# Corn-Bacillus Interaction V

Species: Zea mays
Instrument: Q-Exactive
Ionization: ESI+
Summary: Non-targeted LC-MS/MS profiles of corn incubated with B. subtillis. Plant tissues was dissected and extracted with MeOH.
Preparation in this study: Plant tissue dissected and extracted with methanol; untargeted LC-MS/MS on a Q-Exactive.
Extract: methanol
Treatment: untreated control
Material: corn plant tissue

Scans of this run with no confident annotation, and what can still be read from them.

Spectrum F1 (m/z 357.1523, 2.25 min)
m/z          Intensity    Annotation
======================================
81.034       13           C5H5O+
85.029       80           C4H5O2+
86.097       6
87.008       15           C3H3O3+
97.029       52           C5H5O2+
99.044       18           C5H7O2+
105.018      41           C3H5O4+
108.045      10
109.029      28           C6H5O2+
126.055      5
127.039      100          C6H7O3+
128.043      6
129.020      4
145.050      57           C6H9O4+
145.102      5            C11H13+
147.029      5            C5H7O5+
159.029      37           C6H7O5+
185.045      4            C8H9O5+
197.116      35
198.120      4
231.050      20           C9H11O7+
248.081      4
Interpretation: Likely formula C15H26O8 ([M+Na]+, ion C15H26NaO8+). A better scan would help confirm this. (p = 0.84)

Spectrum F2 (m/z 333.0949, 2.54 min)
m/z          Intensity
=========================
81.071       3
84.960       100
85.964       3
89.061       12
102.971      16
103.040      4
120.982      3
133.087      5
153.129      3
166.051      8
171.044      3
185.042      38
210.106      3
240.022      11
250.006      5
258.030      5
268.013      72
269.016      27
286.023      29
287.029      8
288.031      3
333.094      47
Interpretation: Tentative composition C15H18NaO7+. Another ion of the same compound would help confirm this. Some main peaks are unassigned, so the spectrum may be mixed.

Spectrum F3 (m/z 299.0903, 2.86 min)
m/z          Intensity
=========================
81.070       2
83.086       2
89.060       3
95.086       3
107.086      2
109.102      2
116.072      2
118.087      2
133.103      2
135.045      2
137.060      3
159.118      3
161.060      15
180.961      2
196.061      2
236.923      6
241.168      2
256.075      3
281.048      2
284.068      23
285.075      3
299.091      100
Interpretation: Low-mass fragments fit 137.060 C8H9O2+, 95.086 C7H11+, 89.060 C4H9O2+, 83.086 C6H11+, 81.070 C6H9+.

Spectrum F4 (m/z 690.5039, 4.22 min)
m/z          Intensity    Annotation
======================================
81.071       8            C6H9+
87.045       5            C4H7O2+
89.060       56           C4H9O2+
95.086       8            C7H11+
109.102      5            C8H13+
126.144      4
133.086      100          C6H13O3+
134.091      8
191.115      5
191.131      19           C12H17NO+•
249.173      5
426.958      4
575.506      30
576.519      21
Interpretation: Likely formula C33H68O13 ([M+NH4]+, ion C33H72NO13+). (p = 0.88)

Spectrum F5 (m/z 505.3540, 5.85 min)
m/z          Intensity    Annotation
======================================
81.071       1
85.102       1
89.060       10
93.071       1
95.086       2
109.103      2
117.035      4
133.088      5
145.029      27           C9H5O2+
146.034      5
149.061      2
161.134      1
177.055      100          C10H9O3+
178.058      26
179.061      1
195.069      6
196.071      2
393.231      2
447.355      4
471.966      1
487.340      1
505.348      26           C30H49O6+ precursor
Interpretation: Tentative composition C30H49O6+. Another ion of the same compound would help confirm this. (p = 0.55)
